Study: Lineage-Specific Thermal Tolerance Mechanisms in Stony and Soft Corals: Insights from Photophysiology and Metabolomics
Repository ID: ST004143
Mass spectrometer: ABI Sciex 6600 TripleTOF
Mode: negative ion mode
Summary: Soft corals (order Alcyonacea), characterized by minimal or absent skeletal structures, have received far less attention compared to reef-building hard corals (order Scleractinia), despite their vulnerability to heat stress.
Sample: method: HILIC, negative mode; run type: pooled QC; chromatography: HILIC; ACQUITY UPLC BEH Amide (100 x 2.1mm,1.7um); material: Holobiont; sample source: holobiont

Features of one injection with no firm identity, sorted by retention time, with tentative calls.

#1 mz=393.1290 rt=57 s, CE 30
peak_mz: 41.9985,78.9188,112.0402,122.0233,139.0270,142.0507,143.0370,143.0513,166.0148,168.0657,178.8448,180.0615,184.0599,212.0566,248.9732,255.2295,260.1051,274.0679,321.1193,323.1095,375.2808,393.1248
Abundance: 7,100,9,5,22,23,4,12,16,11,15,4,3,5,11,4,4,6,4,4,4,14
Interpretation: Reads as metal adduct ion. (p = 0.66)

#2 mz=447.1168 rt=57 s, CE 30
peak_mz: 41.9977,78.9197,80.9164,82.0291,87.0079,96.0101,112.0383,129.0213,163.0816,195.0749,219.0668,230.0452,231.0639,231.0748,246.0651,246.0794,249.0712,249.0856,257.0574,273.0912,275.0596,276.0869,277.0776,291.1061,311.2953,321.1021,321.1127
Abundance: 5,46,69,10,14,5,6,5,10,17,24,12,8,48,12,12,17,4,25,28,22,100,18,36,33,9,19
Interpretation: By mass alone: 96.0101 C4H2NO2-, 87.0079 C3H3O3-.

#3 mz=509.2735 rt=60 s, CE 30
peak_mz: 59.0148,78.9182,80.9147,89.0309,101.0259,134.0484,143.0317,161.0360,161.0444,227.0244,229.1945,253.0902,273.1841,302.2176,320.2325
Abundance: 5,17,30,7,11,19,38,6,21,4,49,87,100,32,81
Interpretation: Tentative composition C27H41O9-. A better scan would help confirm this.

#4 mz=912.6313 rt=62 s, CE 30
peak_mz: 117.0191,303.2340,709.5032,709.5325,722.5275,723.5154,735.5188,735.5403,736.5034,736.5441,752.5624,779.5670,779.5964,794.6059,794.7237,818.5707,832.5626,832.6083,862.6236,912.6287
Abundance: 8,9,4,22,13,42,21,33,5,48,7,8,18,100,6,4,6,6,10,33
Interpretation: Tentative composition C50H91NO11P-. Another ion of the same compound would help confirm this. (p = 0.72).
Assigned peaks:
- 912.6287: precursor
- 862.6236: C46H89NO11P- loss of C4H2
- 832.6083: C45H87NO10P- loss of C5H4O
- 818.5707: C47H81NO8P- loss of C3H10O3
- 794.6059: C46H85NO7P-
- 779.5964: C46H84O7P-
- 736.5441: C39H79NO9P-
- 735.5188: C39H76O10P-
- 723.5154: C38H76O10P-
- 709.5032: C37H74O10P-
- 303.2340: C20H31O2-
- 117.0191: C4H5O4-

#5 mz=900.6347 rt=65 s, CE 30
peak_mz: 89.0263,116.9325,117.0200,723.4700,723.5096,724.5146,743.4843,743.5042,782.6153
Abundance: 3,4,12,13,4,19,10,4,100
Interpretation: Tentative composition C49H91NO11P-. Another ion of the same compound would help confirm this.

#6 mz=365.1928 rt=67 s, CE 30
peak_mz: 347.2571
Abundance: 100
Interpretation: Tentative composition C20H29O6-. Another ion of the same compound would help confirm this. Much of the strong signal is not assigned to this ion. The spectrum may be mixed.

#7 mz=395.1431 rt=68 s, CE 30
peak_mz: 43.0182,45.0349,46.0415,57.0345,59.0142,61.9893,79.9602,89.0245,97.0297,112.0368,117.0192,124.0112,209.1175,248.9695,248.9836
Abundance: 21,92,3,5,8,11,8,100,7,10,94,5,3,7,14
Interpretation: By mass alone: 89.0245 C3H5O3-, 59.0142 C2H3O2-, 57.0345 C3H5O-, 45.0349 C2H5O-, 43.0182 C2H3O-. Ranked ion formulas (unconfirmed): C18H23N2O8- (80% of fragment height).

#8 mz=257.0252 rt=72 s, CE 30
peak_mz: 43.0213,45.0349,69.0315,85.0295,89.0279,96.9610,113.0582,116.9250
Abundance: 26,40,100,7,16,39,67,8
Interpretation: By mass alone: 85.0295 C4H5O2-, 45.0349 C2H5O-. The spectrum may be mixed.

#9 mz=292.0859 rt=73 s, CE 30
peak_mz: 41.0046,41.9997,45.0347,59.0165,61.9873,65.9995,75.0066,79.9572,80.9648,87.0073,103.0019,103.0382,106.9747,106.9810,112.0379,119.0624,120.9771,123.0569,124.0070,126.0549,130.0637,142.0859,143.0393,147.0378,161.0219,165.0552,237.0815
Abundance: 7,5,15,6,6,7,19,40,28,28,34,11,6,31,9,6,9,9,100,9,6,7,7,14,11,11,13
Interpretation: Tentative composition C11H18NO6S-. (p = 0.52) The spectrum may be mixed.
Assigned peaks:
- 237.0815: C9H17O5S- loss of C2HNO
- 165.0552: C9H9O3-
- 142.0859: C7H12NO2-
- 126.0549: C6H8NO2-
- 124.0070: C2H6NO3S-
- 120.9771: C2HO6-
- 106.9810: C2H3O3S-
- 87.0073: C3H3O3-
- 80.9648: HO3S-
- 65.9995: C3NO-
- 45.0347: C2H5O-
- 41.9997: CNO-
- 41.0046: C2HO-

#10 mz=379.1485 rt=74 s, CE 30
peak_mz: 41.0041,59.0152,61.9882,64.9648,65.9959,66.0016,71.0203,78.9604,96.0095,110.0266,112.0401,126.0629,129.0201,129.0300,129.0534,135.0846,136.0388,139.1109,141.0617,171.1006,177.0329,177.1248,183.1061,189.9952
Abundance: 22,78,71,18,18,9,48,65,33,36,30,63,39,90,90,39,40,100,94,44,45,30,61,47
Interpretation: By mass alone: 96.0095 C4H2NO2-, 59.0152 C2H3O2-, 41.0041 C2HO-. The spectrum may be mixed.

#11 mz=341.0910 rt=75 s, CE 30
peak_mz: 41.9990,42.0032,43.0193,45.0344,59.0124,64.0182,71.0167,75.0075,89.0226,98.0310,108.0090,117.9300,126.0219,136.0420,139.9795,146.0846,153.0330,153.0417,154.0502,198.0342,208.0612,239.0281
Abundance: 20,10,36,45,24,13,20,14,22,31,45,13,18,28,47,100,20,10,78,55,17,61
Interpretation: By mass alone: 75.0075 C2H3O3-, 59.0124 C2H3O2-, 45.0344 C2H5O-, 43.0193 C2H3O-.

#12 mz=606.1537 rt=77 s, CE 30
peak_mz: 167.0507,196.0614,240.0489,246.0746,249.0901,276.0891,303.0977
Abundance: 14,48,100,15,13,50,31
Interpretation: Ranked ion formulas (unconfirmed): C20H32NO20- (100% of fragment height).

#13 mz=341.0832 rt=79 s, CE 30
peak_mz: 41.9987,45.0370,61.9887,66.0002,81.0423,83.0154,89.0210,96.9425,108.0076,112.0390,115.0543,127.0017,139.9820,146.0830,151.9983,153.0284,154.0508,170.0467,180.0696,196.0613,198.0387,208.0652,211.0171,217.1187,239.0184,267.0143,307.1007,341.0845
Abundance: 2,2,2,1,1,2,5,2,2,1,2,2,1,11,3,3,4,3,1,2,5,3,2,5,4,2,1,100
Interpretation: Composition C11H21N2O6S2-; not identified further. A better scan would help confirm this. (p = 0.96).
Assigned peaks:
- 341.0845: precursor
- 239.0184: C6H11N2O4S2-
- 217.1187: C9H17N2O4-
- 211.0171: C8H7N2O3S-
- 208.0652: C7H14NO4S-
- 196.0613: C9H10NO4-
- 180.0696: C6H14NO3S-
- 170.0467: C7H8NO4-
- 154.0508: C7H8NO3-
- 146.0830: C6H12NO3-
- 115.0543: C9H7-
- 112.0390: C5H6NO2-
- 96.9425: HO2S2-
- 41.9987: CNO-

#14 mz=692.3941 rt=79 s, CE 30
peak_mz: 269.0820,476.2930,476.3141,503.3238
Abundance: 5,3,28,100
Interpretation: Ranked ion formulas (unconfirmed): C37H59NO9P- (100% of fragment height).

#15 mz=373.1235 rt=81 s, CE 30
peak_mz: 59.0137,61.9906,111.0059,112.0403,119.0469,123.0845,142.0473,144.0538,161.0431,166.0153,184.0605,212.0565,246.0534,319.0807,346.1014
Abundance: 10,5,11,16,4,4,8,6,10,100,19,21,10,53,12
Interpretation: By mass alone: 112.0403 C5H6NO2-, 59.0137 C2H3O2-. The spectrum may be mixed.
